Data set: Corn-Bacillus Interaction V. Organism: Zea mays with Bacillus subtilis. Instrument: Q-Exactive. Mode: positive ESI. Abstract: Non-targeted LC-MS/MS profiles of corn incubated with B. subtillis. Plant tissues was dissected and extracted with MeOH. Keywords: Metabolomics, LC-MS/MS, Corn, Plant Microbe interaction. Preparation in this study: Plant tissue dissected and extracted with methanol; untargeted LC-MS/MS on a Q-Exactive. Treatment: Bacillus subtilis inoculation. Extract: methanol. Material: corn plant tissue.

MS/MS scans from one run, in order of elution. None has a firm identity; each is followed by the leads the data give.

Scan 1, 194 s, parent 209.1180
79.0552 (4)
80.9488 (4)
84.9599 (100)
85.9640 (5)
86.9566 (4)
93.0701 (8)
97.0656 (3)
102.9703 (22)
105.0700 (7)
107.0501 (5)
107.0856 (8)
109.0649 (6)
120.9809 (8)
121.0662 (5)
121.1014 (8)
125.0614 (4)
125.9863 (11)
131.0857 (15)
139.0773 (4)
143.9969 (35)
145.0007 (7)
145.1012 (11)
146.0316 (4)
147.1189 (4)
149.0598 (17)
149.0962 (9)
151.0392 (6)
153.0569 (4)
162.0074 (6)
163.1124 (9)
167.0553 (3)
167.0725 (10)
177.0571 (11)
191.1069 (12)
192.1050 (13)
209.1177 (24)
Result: The ion is C12H17O3+. Some main peaks are unassigned, so the spectrum may be mixed.

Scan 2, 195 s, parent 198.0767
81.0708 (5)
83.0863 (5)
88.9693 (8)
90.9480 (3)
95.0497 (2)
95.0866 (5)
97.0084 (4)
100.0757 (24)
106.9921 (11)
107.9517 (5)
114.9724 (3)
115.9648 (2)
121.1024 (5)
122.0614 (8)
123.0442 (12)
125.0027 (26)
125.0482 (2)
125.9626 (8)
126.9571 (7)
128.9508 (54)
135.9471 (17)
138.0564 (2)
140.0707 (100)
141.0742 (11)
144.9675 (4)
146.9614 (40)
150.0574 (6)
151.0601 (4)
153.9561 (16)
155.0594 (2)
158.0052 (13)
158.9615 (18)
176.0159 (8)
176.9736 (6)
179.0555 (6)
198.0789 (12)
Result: Ion formula probably C9H12NO4+. The call may need more than this one scan. Some main peaks are unassigned, so the spectrum may be mixed.

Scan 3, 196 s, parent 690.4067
85.0285 (82) C4H5O2+
89.0608 (7)
91.0396 (9) C3H7O3+
97.0295 (30) C5H5O2+
105.0192 (6) C3H5O4+
109.0295 (9) C6H5O2+
115.0761 (7) C6H11O2+
117.0911 (100) C6H13O2+
120.1558 (6)
127.0405 (62)
141.0183 (57) C6H5O4+
145.0515 (86)
146.0541 (6)
146.8358 (5)
159.0310 (11) C9H5NO2+•
163.0619 (22) C9H9NO2+•
175.1353 (48) C12H17N+•
233.1778 (12) C15H23NO+•
243.2137 (22)
251.1893 (12) C15H25NO2+•
289.2176 (9) C19H29O2+
317.2167 (7)
333.0141 (6)
335.2252 (11) C23H29NO+•
336.2278 (7)
356.1245 (8)
393.3853 (6)
425.3134 (41)
447.3532 (21)
575.5082 (7)
Result: Ion formula probably C34H60NO13+.

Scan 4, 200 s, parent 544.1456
123.0074 (8)
141.0181 (8) C6H5O4+
145.0287 (17) C9H5O2+
147.0442 (16) C9H7O2+
165.0565 (4)
169.0132 (56) C7H5O5+
170.0191 (5)
177.0547 (100) C10H9O3+
178.0579 (12)
183.0670 (2)
299.0589 (4)
363.0729 (11) C17H15O9+
Result: Likely formula C26H22O12 ([M+NH4]+, ion C26H26NO12+).

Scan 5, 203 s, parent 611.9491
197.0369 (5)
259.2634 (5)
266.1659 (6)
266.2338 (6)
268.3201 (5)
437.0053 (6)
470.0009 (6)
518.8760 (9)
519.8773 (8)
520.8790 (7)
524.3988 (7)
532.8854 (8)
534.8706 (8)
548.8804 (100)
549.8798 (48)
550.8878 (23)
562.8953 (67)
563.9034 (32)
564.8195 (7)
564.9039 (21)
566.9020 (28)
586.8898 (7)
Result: Reads as inorganic or metal-containing ion.

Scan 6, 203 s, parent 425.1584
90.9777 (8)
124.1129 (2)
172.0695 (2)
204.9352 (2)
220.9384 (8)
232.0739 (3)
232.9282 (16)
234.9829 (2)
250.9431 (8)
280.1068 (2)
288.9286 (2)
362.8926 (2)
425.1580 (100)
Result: Ion formula probably C22H26NaO7+. Another ion of the same compound would help confirm this.

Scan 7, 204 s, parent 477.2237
75.0450 (28) C3H7O2+
80.9485 (7)
81.0700 (45) C6H9+
85.0292 (8) C4H5O2+
93.0547 (62) C3H9O3+
99.0811 (24) C6H11O+
117.0922 (36)
132.0444 (100) C8H6NO+
133.0487 (7)
133.0655 (8) C9H9O+
135.1018 (62) C6H15O3+
150.0572 (29)
269.0958 (24)
435.1700 (14)
Result: Likely formula C24H32N2O8 ([M+H]+, ion C24H33N2O8+).

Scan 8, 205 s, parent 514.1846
85.0290 (4) C4H5O2+
89.0606 (2)
97.0295 (2)
109.0294 (3) C6H5O2+
123.9589 (2)
127.0404 (9)
133.0873 (3)
141.0194 (3)
145.0286 (14) C9H5O2+
145.0512 (3)
177.0547 (58) C10H9O3+
178.0597 (3)
232.9287 (2)
303.0874 (3) C16H15O6+
514.1835 (100) precursor
Result: Likely formula C28H29NO7 ([M+Na]+, ion C28H29NNaO7+). Another ion of the same compound would help confirm this.
